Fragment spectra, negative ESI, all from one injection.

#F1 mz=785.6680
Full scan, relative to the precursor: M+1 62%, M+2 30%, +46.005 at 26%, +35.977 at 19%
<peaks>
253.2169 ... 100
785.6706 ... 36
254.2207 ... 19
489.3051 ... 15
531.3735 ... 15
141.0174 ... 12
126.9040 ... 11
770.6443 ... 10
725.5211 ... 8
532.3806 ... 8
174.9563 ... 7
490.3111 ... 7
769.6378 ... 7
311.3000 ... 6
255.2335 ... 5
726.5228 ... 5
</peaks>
Tentative composition C50H89O6-. This scan alone may not settle the call. tR 10.7 min.
Annotated peaks: 253.2169 = C16H29O2- | 255.2335 = C16H31O2- | 769.6378 = C49H85O6- loss of CH4 | 770.6443 = C49H86O6-• | 785.6706 = C50H89O6- (precursor)

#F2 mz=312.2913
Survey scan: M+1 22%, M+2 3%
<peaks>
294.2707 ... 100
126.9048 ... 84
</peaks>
The ion is C19H38NO2-. This scan alone may not settle the call. Much of the strong signal is not assigned to this ion. tR 10.6 min.

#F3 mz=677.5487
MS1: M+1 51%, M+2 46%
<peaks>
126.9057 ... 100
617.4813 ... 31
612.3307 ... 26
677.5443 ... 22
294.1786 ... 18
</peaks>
Likely inorganic or metal-containing ion. This scan alone may not settle the call. tR 10.7 min.

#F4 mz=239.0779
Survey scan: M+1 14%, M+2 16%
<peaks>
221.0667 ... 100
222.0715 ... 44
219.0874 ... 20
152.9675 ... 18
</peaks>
Tentative composition C8H15O8-. This scan alone may not settle the call. tR 10.8 min.
Annotated peaks: 152.9675 = C2HO8- loss of C6H14 | 221.0667 = C8H13O7- loss of H2O

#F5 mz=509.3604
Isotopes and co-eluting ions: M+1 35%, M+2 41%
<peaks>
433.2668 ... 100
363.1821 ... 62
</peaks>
Tentative composition C27H54ClO6-. This ion alone may not settle the call. Much of the strong signal is not assigned to this ion. tR 10.8 min.

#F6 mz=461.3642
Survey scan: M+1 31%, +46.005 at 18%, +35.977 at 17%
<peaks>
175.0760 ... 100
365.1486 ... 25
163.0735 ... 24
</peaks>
Tentative composition C29H49O4-. Likely class: Prenol lipids. tR 10.7 min.
Annotated peaks: 175.0760 = C11H11O2-
Structure candidates for C29H50O4 [M-H]-, most likely first: Alpha-Tocospiro A, CC(=O)C1(O)C(C)=C(C)C(=O)C12CCC(C)(CCCC(C)CCCC(C)CCCC(C)C)O2, p=37% | CC(=O)C12OC(C)(CCCC(C)CCCC(C)CCCC(C)C)CCC1(O)C(=O)C(C)=C2C, p=3% | other, p=60%

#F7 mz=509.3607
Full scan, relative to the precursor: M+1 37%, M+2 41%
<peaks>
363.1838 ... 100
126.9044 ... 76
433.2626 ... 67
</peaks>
Tentative composition C27H54ClO6-. This ion alone may not settle the call. Much of the strong signal is not assigned to this ion. tR 10.7 min.

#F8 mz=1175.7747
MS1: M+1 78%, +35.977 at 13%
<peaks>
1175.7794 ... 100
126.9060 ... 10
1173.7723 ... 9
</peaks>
Tentative composition C66H112O15P-. This scan alone may not settle the call. tR 10.7 min.

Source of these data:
Sample origin: Asparagopsis taxiformis
Mass spectrometer: Bruker timsTOF
Sample metadata: time: Fall; sampling year: 2021; material: gametophyte thalli; temp: 27; chromatography: Reversed phase; Phenomenex Kinetex C18 (50 x 2.1mm,1.7um); sample source: sample
Data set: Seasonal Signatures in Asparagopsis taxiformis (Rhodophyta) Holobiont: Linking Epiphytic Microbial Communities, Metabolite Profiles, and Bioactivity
